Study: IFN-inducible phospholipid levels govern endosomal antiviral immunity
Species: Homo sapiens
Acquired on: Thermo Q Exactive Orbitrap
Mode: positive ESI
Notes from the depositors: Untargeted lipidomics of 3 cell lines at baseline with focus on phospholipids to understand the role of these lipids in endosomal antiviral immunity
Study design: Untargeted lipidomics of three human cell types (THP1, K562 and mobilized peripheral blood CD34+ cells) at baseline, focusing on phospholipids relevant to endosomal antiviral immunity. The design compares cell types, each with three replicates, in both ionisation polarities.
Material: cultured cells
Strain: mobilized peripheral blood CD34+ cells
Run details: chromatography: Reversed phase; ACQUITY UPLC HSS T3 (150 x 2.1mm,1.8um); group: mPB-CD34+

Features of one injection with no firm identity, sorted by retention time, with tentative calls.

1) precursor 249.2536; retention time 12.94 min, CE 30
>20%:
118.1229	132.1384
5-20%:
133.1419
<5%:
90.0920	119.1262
Fragments with one fitting formula: 132.1384 C7H18NO+, 118.1229 C6H16NO+. Formula: undetermined. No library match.

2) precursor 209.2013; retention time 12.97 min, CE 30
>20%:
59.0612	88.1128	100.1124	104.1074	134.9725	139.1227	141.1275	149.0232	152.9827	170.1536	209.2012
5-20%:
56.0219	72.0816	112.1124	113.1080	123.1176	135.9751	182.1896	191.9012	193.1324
Tentative composition C13H25N2+. This spectrum alone may not be enough to confirm it. Much of the strong signal is not assigned to this ion.

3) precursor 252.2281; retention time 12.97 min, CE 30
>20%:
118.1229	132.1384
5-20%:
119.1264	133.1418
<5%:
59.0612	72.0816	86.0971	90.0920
Fragments with one fitting formula: 132.1384 C7H18NO+, 118.1229 C6H16NO+. Formula: undetermined. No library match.

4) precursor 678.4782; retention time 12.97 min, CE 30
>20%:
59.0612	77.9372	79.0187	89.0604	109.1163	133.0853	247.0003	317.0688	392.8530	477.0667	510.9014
[M+NH4]+ of C35H64O11; best candidate, uncertain: CCCCCCCCCc1ccc(OCCOCCOCCOCCOCCOCCOCCOCCOCCOCCO)cc1. Much of the strong signal is not assigned to this ion.

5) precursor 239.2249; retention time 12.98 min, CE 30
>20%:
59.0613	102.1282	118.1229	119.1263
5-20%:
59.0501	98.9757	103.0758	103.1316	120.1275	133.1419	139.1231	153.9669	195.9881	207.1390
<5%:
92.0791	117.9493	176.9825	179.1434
Fragments with one fitting formula: 139.1231 C8H15N2+, 102.1282 C6H16N+. Formula: undetermined. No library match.

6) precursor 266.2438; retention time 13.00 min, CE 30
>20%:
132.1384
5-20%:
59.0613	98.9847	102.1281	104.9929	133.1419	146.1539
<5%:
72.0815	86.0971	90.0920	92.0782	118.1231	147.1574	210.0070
Fragments with one fitting formula: 132.1384 C7H18NO+, 102.1281 C6H16N+. Formula: undetermined. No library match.

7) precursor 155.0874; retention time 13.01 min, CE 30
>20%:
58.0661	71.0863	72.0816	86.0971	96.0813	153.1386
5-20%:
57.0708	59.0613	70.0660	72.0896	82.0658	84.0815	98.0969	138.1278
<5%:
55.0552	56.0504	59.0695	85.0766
Formula: undetermined. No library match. The spectrum may be mixed.

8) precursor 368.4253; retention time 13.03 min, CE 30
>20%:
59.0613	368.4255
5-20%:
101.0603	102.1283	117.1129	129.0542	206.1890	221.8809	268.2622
Fragments with one fitting formula: 102.1283 C6H16N+, 101.0603 C5H9O2+. Formula: undetermined. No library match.
